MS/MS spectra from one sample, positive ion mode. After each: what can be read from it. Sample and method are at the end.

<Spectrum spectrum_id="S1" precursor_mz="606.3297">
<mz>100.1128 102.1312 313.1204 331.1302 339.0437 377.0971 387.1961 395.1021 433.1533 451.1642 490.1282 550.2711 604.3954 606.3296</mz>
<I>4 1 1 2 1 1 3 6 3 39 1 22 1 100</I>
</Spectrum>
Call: Precursor loses C4H8 to 550.2711. Small ions: 100.1128 C6H14N+. Retention 52 s.

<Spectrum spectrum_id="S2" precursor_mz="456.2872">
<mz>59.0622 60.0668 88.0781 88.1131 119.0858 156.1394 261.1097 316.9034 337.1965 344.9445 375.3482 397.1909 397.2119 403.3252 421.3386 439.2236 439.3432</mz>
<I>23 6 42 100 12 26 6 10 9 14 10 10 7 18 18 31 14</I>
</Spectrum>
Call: Small ions: 156.1394 C9H18NO+, 119.0858 C9H11+, 88.1131 C5H14N+. Retention 52 s.

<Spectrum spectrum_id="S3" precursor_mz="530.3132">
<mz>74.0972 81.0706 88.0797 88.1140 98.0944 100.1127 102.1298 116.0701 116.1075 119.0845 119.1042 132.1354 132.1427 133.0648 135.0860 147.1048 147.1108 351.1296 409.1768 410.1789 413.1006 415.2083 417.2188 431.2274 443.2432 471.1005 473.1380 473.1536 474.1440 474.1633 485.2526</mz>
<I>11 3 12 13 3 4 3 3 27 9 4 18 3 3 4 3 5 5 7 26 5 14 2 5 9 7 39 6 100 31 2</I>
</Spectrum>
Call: Small ions: 116.1075 C6H14NO+, 74.0972 C4H12N+. Retention 53 s.

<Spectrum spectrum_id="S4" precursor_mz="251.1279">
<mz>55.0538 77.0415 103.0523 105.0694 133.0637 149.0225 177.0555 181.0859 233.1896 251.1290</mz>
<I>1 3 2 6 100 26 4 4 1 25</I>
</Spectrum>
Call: Tentative composition C14H19O4+. This scan alone may not settle the call. Retention 55 s.

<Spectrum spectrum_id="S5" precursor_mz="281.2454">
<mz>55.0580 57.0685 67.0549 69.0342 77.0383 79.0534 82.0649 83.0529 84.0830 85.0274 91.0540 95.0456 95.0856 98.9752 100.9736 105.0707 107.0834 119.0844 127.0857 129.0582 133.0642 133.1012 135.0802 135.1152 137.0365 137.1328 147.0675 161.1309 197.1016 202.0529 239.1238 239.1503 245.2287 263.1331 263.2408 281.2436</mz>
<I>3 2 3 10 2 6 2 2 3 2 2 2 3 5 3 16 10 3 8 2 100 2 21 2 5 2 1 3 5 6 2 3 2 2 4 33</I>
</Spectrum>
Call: Ion formula C18H33O2+; adduct and structure open. This scan alone may not settle the call. Retention 55 s.

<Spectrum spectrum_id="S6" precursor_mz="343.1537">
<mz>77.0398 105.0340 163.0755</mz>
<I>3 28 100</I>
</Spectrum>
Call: Assigned ions: 163.0755 C10H11O2+, 105.0340 C7H5O+. Tentatively Di(propylene glycol) dibenzoate, CC(COCC(C)OC(=O)c1ccccc1)OC(=O)c1ccccc1 (C20H22O5, [M+H]+). Likely class: Benzene and substituted derivatives. Retention 55 s.
Possible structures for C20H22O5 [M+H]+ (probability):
Di(propylene glycol) dibenzoate, CC(COCC(C)OC(=O)c1ccccc1)OC(=O)c1ccccc1: 0.69
2-(2-benzoyloxypropoxy)propyl benzoate, CC(COC(=O)c1ccccc1)OCC(C)OC(=O)c1ccccc1: 0.09
3-(3-benzoyloxypropoxy)propyl benzoate, O=C(OCCCOCCCOC(=O)c1ccccc1)c1ccccc1: 0.08
2-(1-benzoyloxypropan-2-yloxy)propyl benzoate, CC(COC(=O)c1ccccc1)OC(C)COC(=O)c1ccccc1: 0.08
none of these: 0.06

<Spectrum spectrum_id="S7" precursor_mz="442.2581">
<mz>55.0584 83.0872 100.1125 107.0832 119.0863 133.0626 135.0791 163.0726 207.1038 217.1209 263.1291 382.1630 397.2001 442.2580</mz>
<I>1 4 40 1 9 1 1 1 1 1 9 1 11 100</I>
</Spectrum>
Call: Precursor loses C2H7N to 397.2001. Tentative composition C26H36NO5+. Another ion of the same compound would help confirm this. Retention 56 s.

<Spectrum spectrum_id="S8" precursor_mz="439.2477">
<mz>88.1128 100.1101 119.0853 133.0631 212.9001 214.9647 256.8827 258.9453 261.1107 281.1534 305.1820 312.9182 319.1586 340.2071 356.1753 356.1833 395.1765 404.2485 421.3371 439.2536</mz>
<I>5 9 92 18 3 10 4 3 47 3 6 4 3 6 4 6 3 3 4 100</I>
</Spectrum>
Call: Small ions: 119.0853 C9H11+, 88.1128 C5H14N+. Retention 57 s.

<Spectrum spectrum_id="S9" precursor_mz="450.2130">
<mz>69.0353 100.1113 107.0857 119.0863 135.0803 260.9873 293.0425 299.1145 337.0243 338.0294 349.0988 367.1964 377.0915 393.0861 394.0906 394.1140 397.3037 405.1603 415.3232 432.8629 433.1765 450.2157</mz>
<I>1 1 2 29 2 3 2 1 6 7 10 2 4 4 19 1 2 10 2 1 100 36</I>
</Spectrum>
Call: Small ions: 119.0863 C9H11+. Ranked ion formulas (unconfirmed): C24H33KN3O3+ (48% of fragment height). If right, neutral C24H33N3O3, [M+K]+. Retention 58 s.

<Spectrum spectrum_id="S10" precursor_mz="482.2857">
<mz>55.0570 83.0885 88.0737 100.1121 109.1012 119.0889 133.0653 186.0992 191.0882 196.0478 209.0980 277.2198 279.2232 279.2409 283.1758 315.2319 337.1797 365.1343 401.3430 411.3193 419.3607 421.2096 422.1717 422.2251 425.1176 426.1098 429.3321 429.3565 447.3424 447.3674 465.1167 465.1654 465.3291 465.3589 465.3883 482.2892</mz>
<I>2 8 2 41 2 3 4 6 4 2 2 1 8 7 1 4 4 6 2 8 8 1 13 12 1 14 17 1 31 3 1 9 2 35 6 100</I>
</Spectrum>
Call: Small ions: 109.1012 C8H13+, 100.1121 C6H14N+. Retention 58 s.

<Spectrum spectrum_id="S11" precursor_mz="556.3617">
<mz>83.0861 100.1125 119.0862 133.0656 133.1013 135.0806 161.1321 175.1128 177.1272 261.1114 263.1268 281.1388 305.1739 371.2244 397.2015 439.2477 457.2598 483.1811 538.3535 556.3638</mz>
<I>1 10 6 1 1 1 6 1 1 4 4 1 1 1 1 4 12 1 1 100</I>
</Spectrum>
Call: Precursor loses H2O to 538.3535. Small ions: 161.1321 C12H17+, 133.1013 C10H13+, 119.0862 C9H11+, 100.1125 C6H14N+, 83.0861 C6H11+. Ranked ion formulas (unconfirmed): C33H50NO6+ (97% of fragment height); C26H55NO9P+ (94% of fragment height). Retention 59 s.

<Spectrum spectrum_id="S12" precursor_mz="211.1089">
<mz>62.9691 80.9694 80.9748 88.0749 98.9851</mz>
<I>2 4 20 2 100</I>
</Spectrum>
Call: Tentatively Di-n-butyl phosphate, CCCCOP(=O)(O)OCCCC or a related isomer (C8H19O4P, [M+H]+). Likely class: Organic phosphoric acids and derivatives. Retention 60 s.
Possible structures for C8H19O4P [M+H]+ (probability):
Di-n-butyl phosphate, CCCCOP(=O)(O)OCCCC: 0.47
bis(2-methylpropyl) hydrogen phosphate, CC(C)COP(=O)(O)OCC(C)C: 0.09
none of these: 0.44

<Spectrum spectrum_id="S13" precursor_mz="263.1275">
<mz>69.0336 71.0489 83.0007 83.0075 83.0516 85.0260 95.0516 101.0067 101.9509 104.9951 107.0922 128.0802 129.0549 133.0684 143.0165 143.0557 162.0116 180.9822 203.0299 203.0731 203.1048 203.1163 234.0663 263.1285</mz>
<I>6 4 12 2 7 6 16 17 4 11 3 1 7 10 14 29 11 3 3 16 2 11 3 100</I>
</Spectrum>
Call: Ion formula C15H19O4+; adduct and structure open. This scan alone may not settle the call. Some main peaks are unassigned, so the spectrum may be mixed. Retention 60 s.

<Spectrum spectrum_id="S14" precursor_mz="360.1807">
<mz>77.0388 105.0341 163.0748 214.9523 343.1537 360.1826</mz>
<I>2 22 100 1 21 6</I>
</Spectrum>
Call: Precursor loses NH3 to 343.1537. Assigned ions: 343.1537 C20H23O5+, 163.0748 C10H11O2+, 105.0341 C7H5O+. Tentatively Di(propylene glycol) dibenzoate, CC(COCC(C)OC(=O)c1ccccc1)OC(=O)c1ccccc1 or a related isomer (C20H22O5, [M+NH4]+). Retention 61 s.
Possible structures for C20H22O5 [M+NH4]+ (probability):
Di(propylene glycol) dibenzoate, CC(COCC(C)OC(=O)c1ccccc1)OC(=O)c1ccccc1: 0.40
3-(3-benzoyloxypropoxy)propyl benzoate, O=C(OCCCOCCCOC(=O)c1ccccc1)c1ccccc1: 0.08
2-(2-benzoyloxypropoxy)propyl benzoate, CC(COC(=O)c1ccccc1)OCC(C)OC(=O)c1ccccc1: 0.04
2-(1-benzoyloxypropan-2-yloxy)propyl benzoate, CC(COC(=O)c1ccccc1)OC(C)COC(=O)c1ccccc1: 0.03
none of these: 0.45

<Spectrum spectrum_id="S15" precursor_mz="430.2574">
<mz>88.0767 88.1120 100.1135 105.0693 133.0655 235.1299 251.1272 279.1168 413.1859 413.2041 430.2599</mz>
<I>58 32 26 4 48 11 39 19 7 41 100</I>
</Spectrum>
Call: Small ions: 105.0693 C8H9+, 88.1120 C5H14N+, 88.0767 C4H10NO+. Retention 61 s.

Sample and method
Species: Homo sapiens
This injection: method: reversed-phase LC-MS, positive mode, QTOF; clinical group: scleroderma with PAH; treatment: peak exercise; material: plasma
Data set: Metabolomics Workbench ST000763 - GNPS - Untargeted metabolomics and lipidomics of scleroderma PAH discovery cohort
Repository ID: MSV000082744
